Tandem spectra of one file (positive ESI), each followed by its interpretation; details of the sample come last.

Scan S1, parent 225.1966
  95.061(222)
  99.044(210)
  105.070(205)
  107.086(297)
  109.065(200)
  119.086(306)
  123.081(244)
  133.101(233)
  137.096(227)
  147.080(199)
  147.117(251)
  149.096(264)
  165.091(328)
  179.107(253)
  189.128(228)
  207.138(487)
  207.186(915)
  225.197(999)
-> Ion C13H25N2O+, likely [M+H]+ of C13H24N2O; structure open. (p = 0.86). It comes off at 302 s.
Peak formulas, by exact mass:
  225.197 C13H25N2O+ (precursor)
  207.186 C13H23N2+ (loss of H2O)
  147.117 C11H15+ (loss of C2H10N2O)
  137.096 C9H13O+ (loss of C4H12N2)
  133.101 C10H13+ (loss of C3H12N2O)
  123.081 C8H11O+
  119.086 C9H11+
  109.065 C7H9O+
  107.086 C8H11+
  105.070 C8H9+
  95.061 C5H7N2+

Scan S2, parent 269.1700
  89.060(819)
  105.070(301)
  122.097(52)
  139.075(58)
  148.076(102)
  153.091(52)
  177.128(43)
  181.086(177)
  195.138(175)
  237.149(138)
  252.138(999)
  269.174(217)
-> Fragments with one fitting formula: 122.097 C8H12N+, 105.070 C8H9+, 89.060 C4H9O2+. Commonly read as 89.060 (polyethylene glycol unit), though other structures fit. It comes off at 312 s.

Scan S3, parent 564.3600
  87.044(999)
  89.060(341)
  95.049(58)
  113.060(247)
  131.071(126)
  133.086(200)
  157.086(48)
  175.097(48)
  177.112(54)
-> [M+NH4]+ of C24H50O13, probably dodecaethylene glycol, OCCOCCOCCOCCOCCOCCOCCOCCOCCOCCOCCOCCO. Class: Organooxygen compounds. (p = 0.86). It comes off at 304 s.
Candidates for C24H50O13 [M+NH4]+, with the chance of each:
  dodecaethylene glycol, OCCOCCOCCOCCOCCOCCOCCOCCOCCOCCOCCOCCO 86%
  something else 14%
Peak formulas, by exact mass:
  177.112 C8H17O4+ (*CCOCCOCCOCCO)
  175.097 C8H15O4+
  157.086 C8H13O3+
  133.086 C6H13O3+ (*CCOCCOCCO)
  131.071 C6H11O3+
  113.060 C6H9O2+
  95.049 C6H7O+
  89.060 C4H9O2+ (*CCOCCO)
  87.044 C4H7O2+

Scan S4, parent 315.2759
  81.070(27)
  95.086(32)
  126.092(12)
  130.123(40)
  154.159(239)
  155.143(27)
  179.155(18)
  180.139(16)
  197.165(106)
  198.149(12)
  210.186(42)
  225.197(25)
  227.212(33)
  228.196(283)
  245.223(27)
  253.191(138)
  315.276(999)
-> Candidate ion formulas, none certain: C16H35N4O2+ (score 0.25, explains 84%). Fragments with one fitting formula: 154.159 C10H20N+, 130.123 C7H16NO+, 95.086 C7H11+, 81.070 C6H9+. It comes off at 300 s.

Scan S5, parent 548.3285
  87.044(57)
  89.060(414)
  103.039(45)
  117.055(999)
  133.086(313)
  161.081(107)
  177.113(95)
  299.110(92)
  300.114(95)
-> [M+NH4]+ of C23H46O13, probably COC(=O)COCCOCCOCCOCCOCCOCCOCCOCCOCCOCCO. Class: Carboxylic acids and derivatives. (p = 0.73). It comes off at 297 s.
Candidates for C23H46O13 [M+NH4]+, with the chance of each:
  COC(=O)COCCOCCOCCOCCOCCOCCOCCOCCOCCOCCO 73%
  O=C(O)CCOCCOCCOCCOCCOCCOCCOCCOCCOCCOCCO 4%
  something else 23%
Peak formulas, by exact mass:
  177.113 C8H17O4+ (*CCOCCOCCOCCO)
  161.081 C7H13O4+
  133.086 C6H13O3+ (*CCOCCOCCO)
  117.055 C5H9O3+
  103.039 C4H7O3+
  89.060 C4H9O2+ (*CCOCCO)
  87.044 C4H7O2+

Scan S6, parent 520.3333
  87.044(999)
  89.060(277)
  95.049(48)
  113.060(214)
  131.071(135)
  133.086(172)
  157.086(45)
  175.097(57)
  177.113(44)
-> [M+NH4]+ of C22H46O12, probably undecaethylene glycol, OCCOCCOCCOCCOCCOCCOCCOCCOCCOCCOCCO. Class: Organooxygen compounds. (p = 0.71). It comes off at 294 s.
Candidates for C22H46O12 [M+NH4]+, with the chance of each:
  undecaethylene glycol, OCCOCCOCCOCCOCCOCCOCCOCCOCCOCCOCCO 71%
  something else 29%
Peak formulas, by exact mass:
  177.113 C8H17O4+ (*CCOCCOCCOCCO)
  175.097 C8H15O4+
  157.086 C8H13O3+
  133.086 C6H13O3+ (*CCOCCOCCO)
  131.071 C6H11O3+
  113.060 C6H9O2+
  95.049 C6H7O+
  89.060 C4H9O2+ (*CCOCCO)
  87.044 C4H7O2+

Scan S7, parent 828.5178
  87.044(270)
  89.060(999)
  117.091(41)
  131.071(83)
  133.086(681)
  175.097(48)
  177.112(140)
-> [M+NH4]+ of C36H74O19, probably OCCOCCOCCOCCOCCOCCOCCOCCOCCOCCOCCOCCOCCOCCOCCOCCOCCOCCO. Class: Organooxygen compounds. (p = 0.70). It comes off at 313 s.
Candidates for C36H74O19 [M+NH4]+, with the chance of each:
  OCCOCCOCCOCCOCCOCCOCCOCCOCCOCCOCCOCCOCCOCCOCCOCCOCCOCCO 70%
  something else 30%
Peak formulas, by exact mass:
  177.112 C8H17O4+ (*CCOCCOCCOCCO)
  175.097 C8H15O4+
  133.086 C6H13O3+ (*CCOCCOCCO)
  131.071 C6H11O3+
  117.091 C6H13O2+
  89.060 C4H9O2+ (*CCOCCO)
  87.044 C4H7O2+

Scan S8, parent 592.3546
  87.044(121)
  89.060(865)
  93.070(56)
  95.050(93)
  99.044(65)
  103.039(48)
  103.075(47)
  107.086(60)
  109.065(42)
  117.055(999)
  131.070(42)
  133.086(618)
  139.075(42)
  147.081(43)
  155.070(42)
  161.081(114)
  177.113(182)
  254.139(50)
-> [M+NH4]+ of C25H50O14, probably COC(=O)COCCOCCOCCOCCOCCOCCOCCOCCOCCOCCOCCO. Class: Carboxylic acids and derivatives. (p = 0.71). It comes off at 307 s.
Candidates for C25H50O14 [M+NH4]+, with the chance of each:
  COC(=O)COCCOCCOCCOCCOCCOCCOCCOCCOCCOCCOCCO 71%
  something else 29%
Peak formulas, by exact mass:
  254.139 C13H20NO4+
  177.113 C8H17O4+ (*CCOCCOCCOCCO)
  161.081 C7H13O4+
  155.070 C8H11O3+
  147.081 C10H11O+
  139.075 C8H11O2+
  133.086 C6H13O3+ (*CCOCCOCCO)
  131.070 C6H11O3+
  117.055 C5H9O3+
  109.065 C7H9O+
  107.086 C8H11+
  103.075 C5H11O2+
  103.039 C4H7O3+
  99.044 C5H7O2+
  95.050 C6H7O+
  93.070 C7H9+
  89.060 C4H9O2+ (*CCOCCO)
  87.044 C4H7O2+

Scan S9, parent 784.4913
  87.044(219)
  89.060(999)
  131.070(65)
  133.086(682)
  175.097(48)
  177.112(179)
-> [M+NH4]+ of C34H70O18, probably HO-PEG17-OH, OCCOCCOCCOCCOCCOCCOCCOCCOCCOCCOCCOCCOCCOCCOCCOCCOCCO. Class: Organooxygen compounds. (p = 0.87). It comes off at 307 s.
Candidates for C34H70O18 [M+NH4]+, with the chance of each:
  HO-PEG17-OH, OCCOCCOCCOCCOCCOCCOCCOCCOCCOCCOCCOCCOCCOCCOCCOCCOCCO 87%
  something else 13%
Peak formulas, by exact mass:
  177.112 C8H17O4+ (*CCOCCOCCOCCO)
  175.097 C8H15O4+
  133.086 C6H13O3+ (*CCOCCOCCO)
  131.070 C6H11O3+
  89.060 C4H9O2+ (*CCOCCO)
  87.044 C4H7O2+

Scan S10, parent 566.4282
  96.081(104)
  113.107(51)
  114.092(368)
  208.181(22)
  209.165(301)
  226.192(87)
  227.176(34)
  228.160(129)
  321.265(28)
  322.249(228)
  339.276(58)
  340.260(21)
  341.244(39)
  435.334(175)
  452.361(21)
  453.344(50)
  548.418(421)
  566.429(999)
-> [M+H]+ of C30H55N5O5; best candidate, uncertain: O=C1CCCCCNC(=O)CCCCCNC(=O)CCCCCNC(=O)CCCCCNC(=O)CCCCCN1. (p = 0.58). It comes off at 291 s.
Candidates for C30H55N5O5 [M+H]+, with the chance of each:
  O=C1CCCCCNC(=O)CCCCCNC(=O)CCCCCNC(=O)CCCCCNC(=O)CCCCCN1 58%
  something else 42%
Peak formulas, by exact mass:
  566.429 C30H56N5O5+ (precursor)
  548.418 C30H54N5O4+ (loss of H2O)
  453.344 C24H45N4O4+
  452.361 C24H46N5O3+
  435.334 C24H43N4O3+
  341.244 C18H33N2O4+
  340.260 C18H34N3O3+
  339.276 C18H35N4O2+
  322.249 C18H32N3O2+
  228.160 C12H22NO3+
  227.176 C12H23N2O2+
  226.192 C12H24N3O+
  209.165 C12H21N2O+
  208.181 C12H22N3+
  114.092 C6H12NO+
  113.107 C6H13N2+
  96.081 C6H10N+

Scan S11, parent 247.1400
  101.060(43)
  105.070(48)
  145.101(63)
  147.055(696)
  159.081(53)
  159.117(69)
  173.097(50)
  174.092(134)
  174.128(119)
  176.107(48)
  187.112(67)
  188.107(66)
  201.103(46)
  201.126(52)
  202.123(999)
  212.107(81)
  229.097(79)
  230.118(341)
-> Fragments with one fitting formula: 174.128 C12H16N+. It comes off at 301 s.

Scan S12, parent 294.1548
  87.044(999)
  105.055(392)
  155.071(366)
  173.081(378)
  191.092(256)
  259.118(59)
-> [M+NH4]+ of C12H20O7; best candidate, uncertain: 3R-[3R-(3R-Hydroxybutyryloxy)-butyryloxy)buteric acid, CC(O)CC(=O)OC(C)CC(=O)OC(C)CC(=O)O. Class: Carboxylic acids and derivatives. (p = 0.70). It comes off at 299 s.
Candidates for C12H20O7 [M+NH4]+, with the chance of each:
  3R-[3R-(3R-Hydroxybutyryloxy)-butyryloxy)buteric acid, CC(O)CC(=O)OC(C)CC(=O)OC(C)CC(=O)O 70%
  something else 30%
Peak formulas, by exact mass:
  259.118 C12H19O6+ (loss of H2O + NH3)
  191.092 C8H15O5+
  173.081 C8H13O4+
  155.071 C8H11O3+
  105.055 C4H9O3+
  87.044 C4H7O2+

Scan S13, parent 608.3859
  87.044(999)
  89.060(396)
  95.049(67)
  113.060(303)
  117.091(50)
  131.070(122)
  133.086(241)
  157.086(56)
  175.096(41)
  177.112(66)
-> [M+NH4]+ of C26H54O14, probably HO-PEG13-OH, OCCOCCOCCOCCOCCOCCOCCOCCOCCOCCOCCOCCOCCO. Class: Organooxygen compounds. (p = 0.79). It comes off at 314 s.
Candidates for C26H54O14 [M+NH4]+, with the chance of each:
  HO-PEG13-OH, OCCOCCOCCOCCOCCOCCOCCOCCOCCOCCOCCOCCOCCO 79%
  something else 21%
Peak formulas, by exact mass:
  177.112 C8H17O4+ (*CCOCCOCCOCCO)
  175.096 C8H15O4+
  157.086 C8H13O3+
  133.086 C6H13O3+ (*CCOCCOCCO)
  131.070 C6H11O3+
  117.091 C6H13O2+
  113.060 C6H9O2+
  95.049 C6H7O+
  89.060 C4H9O2+ (*CCOCCO)
  87.044 C4H7O2+

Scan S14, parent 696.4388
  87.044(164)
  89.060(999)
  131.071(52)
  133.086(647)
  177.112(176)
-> [M+NH4]+ of C30H62O16, probably HO-PEG15-OH, OCCOCCOCCOCCOCCOCCOCCOCCOCCOCCOCCOCCOCCOCCOCCO. Class: Organooxygen compounds. (p = 0.89). It comes off at 292 s.
Candidates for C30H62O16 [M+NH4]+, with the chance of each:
  HO-PEG15-OH, OCCOCCOCCOCCOCCOCCOCCOCCOCCOCCOCCOCCOCCOCCOCCO 89%
  something else 11%
Peak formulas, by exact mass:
  177.112 C8H17O4+ (*CCOCCOCCOCCO)
  133.086 C6H13O3+ (*CCOCCOCCO)
  131.071 C6H11O3+
  89.060 C4H9O2+ (*CCOCCO)
  87.044 C4H7O2+

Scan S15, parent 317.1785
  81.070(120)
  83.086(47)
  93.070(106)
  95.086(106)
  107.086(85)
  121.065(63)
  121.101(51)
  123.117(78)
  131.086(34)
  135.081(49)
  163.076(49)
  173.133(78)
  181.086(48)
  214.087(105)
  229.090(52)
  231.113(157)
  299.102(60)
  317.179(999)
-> Fragments with one fitting formula: 173.133 C13H17+, 131.086 C10H11+, 123.117 C9H15+, 121.101 C9H13+, 107.086 C8H11+, 95.086 C7H11+, 93.070 C7H9+, 83.086 C6H11+, 81.070 C6H9+. It comes off at 293 s.

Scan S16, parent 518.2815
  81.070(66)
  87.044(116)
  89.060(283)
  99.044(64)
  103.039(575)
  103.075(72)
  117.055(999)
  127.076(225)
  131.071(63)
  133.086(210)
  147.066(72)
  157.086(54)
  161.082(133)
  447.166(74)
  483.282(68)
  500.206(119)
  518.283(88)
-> [M+NH4]+ of C21H40O13; best candidate, uncertain: COC(=O)COCCOCCOCCOCCOCCOCCOCCOCCOCC(=O)O. Class: Carboxylic acids and derivatives. (p = 0.63). It comes off at 294 s.
Candidates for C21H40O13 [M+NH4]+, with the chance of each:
  COC(=O)COCCOCCOCCOCCOCCOCCOCCOCCOCC(=O)O 63%
  something else 37%
Peak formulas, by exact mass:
  518.283 C21H44NO13+ (precursor)
  161.082 C7H13O4+
  157.086 C8H13O3+
  147.066 C6H11O4+
  133.086 C6H13O3+
  131.071 C6H11O3+
  127.076 C7H11O2+
  117.055 C5H9O3+
  103.075 C5H11O2+
  103.039 C4H7O3+
  99.044 C5H7O2+
  89.060 C4H9O2+
  87.044 C4H7O2+
  81.070 C6H9+

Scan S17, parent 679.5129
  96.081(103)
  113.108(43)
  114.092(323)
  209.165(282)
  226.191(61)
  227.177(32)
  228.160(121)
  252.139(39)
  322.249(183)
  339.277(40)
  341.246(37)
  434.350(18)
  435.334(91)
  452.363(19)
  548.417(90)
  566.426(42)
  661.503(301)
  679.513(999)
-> Tentative composition C36H67N6O6+. This scan alone may not settle the call. (p = 0.70). It comes off at 311 s.
Peak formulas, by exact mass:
  679.513 C36H67N6O6+ (precursor)
  661.503 C36H65N6O5+ (loss of H2O)
  548.417 C30H54N5O4+
  435.334 C24H43N4O3+
  434.350 C24H44N5O2+
  341.246 C19H29N6+
  322.249 C18H32N3O2+
  252.139 C17H18NO+
  228.160 C12H22NO3+
  227.177 C12H23N2O2+
  226.191 C12H24N3O+
  209.165 C12H21N2O+
  114.092 C6H12NO+
  113.108 C6H13N2+
  96.081 C6H10N+

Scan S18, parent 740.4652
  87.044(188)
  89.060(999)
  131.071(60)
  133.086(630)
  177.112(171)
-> [M+NH4]+ of C32H66O17, probably HO-PEG16-OH, OCCOCCOCCOCCOCCOCCOCCOCCOCCOCCOCCOCCOCCOCCOCCOCCO. Class: Organooxygen compounds. (p = 0.84). It comes off at 300 s.
Candidates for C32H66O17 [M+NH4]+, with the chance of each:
  HO-PEG16-OH, OCCOCCOCCOCCOCCOCCOCCOCCOCCOCCOCCOCCOCCOCCOCCOCCO 84%
  something else 16%
Peak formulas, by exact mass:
  177.112 C8H17O4+ (*CCOCCOCCOCCO)
  133.086 C6H13O3+ (*CCOCCOCCO)
  131.071 C6H11O3+
  89.060 C4H9O2+ (*CCOCCO)
  87.044 C4H7O2+

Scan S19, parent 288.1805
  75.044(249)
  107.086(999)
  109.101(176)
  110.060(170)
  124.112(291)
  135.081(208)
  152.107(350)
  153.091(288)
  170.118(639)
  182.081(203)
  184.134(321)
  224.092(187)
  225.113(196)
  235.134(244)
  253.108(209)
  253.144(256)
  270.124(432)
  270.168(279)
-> Ion C14H26NO5+, likely [M+H]+ of C14H25NO5; structure open. (p = 0.78). It comes off at 295 s.
Peak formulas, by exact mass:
  253.144 C14H21O4+ (loss of H2O + NH3)
  235.134 C14H19O3+ (loss of 2 H2O + NH3)
  225.113 C12H17O4+ (loss of C2H9NO)
  184.134 C10H18NO2+
  170.118 C9H16NO2+
  153.091 C9H13O2+
  152.107 C9H14NO+
  135.081 C9H11O+
  124.112 C8H14N+
  110.060 C6H8NO+
  109.101 C8H13+
  107.086 C8H11+
  75.044 C3H7O2+

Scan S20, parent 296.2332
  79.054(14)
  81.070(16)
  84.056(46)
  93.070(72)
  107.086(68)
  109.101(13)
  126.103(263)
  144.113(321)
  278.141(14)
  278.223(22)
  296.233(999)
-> Candidate ion formulas, none certain: C16H30N3O2+ (score 0.85, explains 84%). Under C16H30N3O2+: peaks explained: 278.223 C16H28N3O+, 144.113 C6H14N3O+, 126.103 C6H12N3+, 109.101 C8H13+, 107.086 C8H11+, 93.070 C7H9+, 84.056 C3H6N3+, 81.070 C6H9+, 79.054 C6H7+. It comes off at 308 s.

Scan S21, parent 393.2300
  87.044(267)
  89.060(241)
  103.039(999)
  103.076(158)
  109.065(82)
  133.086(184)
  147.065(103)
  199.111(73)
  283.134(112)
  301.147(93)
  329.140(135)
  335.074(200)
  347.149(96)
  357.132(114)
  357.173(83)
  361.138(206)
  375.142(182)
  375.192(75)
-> Fragments with one fitting formula: 147.065 C6H11O4+, 133.086 C6H13O3+, 109.065 C7H9O+, 103.076 C5H11O2+, 103.039 C4H7O3+, 89.060 C4H9O2+, 87.044 C4H7O2+. Commonly read as 133.086 (polyethylene glycol unit), 89.060 (polyethylene glycol unit), though other structures fit. It comes off at 310 s.

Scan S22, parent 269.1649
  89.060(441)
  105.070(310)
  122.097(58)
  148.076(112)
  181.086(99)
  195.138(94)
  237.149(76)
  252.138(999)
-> [M+H]+ of C17H20N2O, probably 2-(2-aminoethyl)-N-(2-phenylethyl)benzamide, NCCc1ccccc1C(=O)NCCc1ccccc1. Class: Benzene and substituted derivatives. (p = 0.72). It comes off at 311 s.
Candidates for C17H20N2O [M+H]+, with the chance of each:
  2-(2-aminoethyl)-N-(2-phenylethyl)benzamide, NCCc1ccccc1C(=O)NCCc1ccccc1 72%
  something else 28%
Peak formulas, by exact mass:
  252.138 C17H18NO+ (loss of NH3)
  148.076 C9H10NO+
  122.097 C8H12N+
  105.070 C8H9+ (*CCc1ccccc1)

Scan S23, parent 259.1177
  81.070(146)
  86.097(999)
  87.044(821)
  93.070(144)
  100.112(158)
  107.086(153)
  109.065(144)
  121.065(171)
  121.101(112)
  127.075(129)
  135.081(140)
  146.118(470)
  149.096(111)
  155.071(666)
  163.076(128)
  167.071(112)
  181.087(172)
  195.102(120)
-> Precursor loses CH2O2 + H2O to 195.102, C5H8O4 to 127.075. Fragments with one fitting formula: 167.071 C9H11O3+, 155.071 C8H11O3+, 149.096 C10H13O+, 135.081 C9H11O+, 127.075 C7H11O2+, 121.101 C9H13+, 121.065 C8H9O+, 109.065 C7H9O+, 107.086 C8H11+, 100.112 C6H14N+, 93.070 C7H9+, 87.044 C4H7O2+, 86.097 C5H12N+, 81.070 C6H9+. Commonly read as 86.097 (leucine or isoleucine immonium), though other structures fit. It comes off at 299 s.

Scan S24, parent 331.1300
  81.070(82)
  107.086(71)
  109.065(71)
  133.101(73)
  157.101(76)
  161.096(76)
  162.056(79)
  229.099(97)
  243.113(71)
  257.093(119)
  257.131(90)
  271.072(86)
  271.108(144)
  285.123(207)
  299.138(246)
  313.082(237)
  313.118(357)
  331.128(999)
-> Tentative composition C17H19N2O5+. (p = 0.67). It comes off at 302 s.
Peak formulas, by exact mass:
  331.128 C17H19N2O5+ (precursor)
  313.118 C17H17N2O4+ (loss of H2O)
  271.108 C15H15N2O3+ (loss of C2H4O2)
  271.072 C14H11N2O4+ (loss of C3H8O)
  257.093 C14H13N2O3+ (loss of C3H6O2)
  243.113 C14H15N2O2+ (loss of C3H4O3)
  162.056 C9H8NO2+
  161.096 C11H13O+
  157.101 C12H13+
  133.101 C10H13+
  109.065 C7H9O+
  107.086 C8H11+
  81.070 C6H9+

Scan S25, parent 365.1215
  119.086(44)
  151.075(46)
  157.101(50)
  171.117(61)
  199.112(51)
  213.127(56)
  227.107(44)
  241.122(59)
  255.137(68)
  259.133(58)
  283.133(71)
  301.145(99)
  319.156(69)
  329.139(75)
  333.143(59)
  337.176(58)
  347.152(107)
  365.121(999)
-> Composition C16H22NaO8+; not identified further. This ion alone may not settle the call. It comes off at 294 s.

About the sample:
Source given for the study: environmental samples
MS platform: Q Exactive
Sample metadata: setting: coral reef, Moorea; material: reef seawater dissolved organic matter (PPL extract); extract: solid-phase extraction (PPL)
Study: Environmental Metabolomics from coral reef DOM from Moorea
